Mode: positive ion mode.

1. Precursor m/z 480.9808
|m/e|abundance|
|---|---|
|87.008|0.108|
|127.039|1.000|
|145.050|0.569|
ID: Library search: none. Formula: undetermined. Low-mass fragments fit 145.050 C6H9O4+, 127.039 C6H7O3+, 87.008 C3H3O3+. Observed at 466 s.

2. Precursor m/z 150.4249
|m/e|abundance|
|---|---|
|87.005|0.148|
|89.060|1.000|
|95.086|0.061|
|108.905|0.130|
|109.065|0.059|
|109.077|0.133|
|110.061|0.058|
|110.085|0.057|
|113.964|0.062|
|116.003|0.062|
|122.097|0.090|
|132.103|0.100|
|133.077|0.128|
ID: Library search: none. Formula: undetermined. Observed at 640 s.

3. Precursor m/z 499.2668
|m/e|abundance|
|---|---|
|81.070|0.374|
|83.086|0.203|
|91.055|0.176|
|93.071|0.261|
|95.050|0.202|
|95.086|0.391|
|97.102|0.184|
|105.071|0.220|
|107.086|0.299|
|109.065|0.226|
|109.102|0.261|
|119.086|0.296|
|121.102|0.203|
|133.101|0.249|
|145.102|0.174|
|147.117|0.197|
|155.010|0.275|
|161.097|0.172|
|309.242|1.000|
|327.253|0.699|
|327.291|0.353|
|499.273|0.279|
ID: The ion is C22H44O10P+. This ion alone may not settle the call. Observed at 576 s.

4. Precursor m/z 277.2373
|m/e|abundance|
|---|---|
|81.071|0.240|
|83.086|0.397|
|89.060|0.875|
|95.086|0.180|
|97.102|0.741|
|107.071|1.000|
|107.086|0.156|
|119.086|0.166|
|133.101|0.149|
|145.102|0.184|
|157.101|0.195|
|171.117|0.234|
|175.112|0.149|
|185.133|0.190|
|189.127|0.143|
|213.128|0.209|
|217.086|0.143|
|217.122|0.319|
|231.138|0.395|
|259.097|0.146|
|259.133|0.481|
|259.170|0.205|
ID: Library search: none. Formula: undetermined. Low-mass fragments fit 107.071 C4H11O3+, 89.060 C4H9O2+. Observed at 484 s.

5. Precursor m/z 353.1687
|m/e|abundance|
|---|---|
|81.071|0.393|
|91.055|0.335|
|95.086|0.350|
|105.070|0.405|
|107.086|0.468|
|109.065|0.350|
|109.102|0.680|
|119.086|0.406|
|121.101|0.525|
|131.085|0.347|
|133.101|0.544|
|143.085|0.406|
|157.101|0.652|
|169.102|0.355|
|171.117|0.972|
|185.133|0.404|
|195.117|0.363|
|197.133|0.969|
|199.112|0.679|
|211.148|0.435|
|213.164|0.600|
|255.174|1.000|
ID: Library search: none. Formula: undetermined. Low-mass fragments fit 171.117 C13H15+, 157.101 C12H13+, 109.102 C8H13+. Observed at 634 s.

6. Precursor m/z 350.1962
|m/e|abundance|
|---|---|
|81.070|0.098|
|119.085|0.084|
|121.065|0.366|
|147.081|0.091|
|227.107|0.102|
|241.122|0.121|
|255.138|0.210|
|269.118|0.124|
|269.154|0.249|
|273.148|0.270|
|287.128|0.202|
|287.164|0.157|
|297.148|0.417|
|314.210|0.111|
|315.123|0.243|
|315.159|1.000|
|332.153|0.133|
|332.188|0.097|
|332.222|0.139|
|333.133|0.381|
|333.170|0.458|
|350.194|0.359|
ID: Main product ions: 333.170 C19H25O5+, 273.148 C17H21O3+, 255.138 C17H19O2+, 121.065 C8H9O+. Likely formula C19H24O5 ([M+NH4]+, ion C19H28NO5+). Observed at 380 s.

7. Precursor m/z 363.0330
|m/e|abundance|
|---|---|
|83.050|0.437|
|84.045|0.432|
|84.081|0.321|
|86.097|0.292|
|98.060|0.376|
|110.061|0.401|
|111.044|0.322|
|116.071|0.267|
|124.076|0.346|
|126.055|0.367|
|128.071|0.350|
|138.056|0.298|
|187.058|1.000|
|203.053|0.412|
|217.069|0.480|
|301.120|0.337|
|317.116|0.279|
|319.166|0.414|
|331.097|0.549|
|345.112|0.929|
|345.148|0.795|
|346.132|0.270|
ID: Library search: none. Formula: undetermined. Low-mass fragments fit 110.061 C6H8NO+, 84.045 C4H6NO+, 83.050 C5H7O+. Observed at 36 s.

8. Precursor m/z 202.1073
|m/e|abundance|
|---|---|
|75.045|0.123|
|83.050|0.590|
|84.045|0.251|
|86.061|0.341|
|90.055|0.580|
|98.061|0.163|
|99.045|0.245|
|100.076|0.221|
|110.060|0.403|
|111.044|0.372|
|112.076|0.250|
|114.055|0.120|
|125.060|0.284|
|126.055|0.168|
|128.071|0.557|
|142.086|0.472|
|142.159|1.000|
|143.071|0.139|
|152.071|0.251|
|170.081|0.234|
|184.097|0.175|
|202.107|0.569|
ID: Fragments: 142.086 C7H12NO2+, 128.071 C6H10NO2+, 111.044 C6H7O2+, 110.060 C6H8NO+, 90.055 C3H8NO2+, 83.050 C5H7O+. The ion is C9H16NO4+. Observed at 59 s.

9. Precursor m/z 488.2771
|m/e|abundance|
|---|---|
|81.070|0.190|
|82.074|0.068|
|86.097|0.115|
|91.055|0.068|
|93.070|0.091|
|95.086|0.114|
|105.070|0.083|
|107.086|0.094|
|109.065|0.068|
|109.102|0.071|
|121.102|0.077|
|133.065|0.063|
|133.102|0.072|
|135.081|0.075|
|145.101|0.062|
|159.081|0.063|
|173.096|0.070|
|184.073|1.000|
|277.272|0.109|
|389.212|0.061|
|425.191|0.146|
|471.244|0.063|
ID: Probably LPC 16:4, C24H42NO7P, as [M+H]+. A better scan would help confirm this. Observed at 514 s.

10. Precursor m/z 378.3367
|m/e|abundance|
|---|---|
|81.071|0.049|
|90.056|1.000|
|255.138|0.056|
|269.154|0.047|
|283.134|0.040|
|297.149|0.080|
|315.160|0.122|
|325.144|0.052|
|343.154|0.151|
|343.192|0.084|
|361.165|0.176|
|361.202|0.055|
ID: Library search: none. Formula candidates: C24H44NO2+ (35% of fragment height). Low-mass fragments fit 90.056 C3H8NO2+. Observed at 468 s.

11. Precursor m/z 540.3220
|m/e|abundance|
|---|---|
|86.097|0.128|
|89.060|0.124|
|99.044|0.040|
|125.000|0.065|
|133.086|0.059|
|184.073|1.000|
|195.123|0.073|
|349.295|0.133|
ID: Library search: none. Formula: undetermined. Low-mass fragments fit 133.086 C6H13O3+, 89.060 C4H9O2+, 86.097 C5H12N+. Observed at 648 s.

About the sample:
Source given for the study: environmental samples
Acquired on: Q Exactive
Preparation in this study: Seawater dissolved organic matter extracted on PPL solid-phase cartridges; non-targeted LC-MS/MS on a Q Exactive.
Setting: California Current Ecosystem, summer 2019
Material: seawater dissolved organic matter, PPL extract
Extract: PPL solid-phase extraction
Study: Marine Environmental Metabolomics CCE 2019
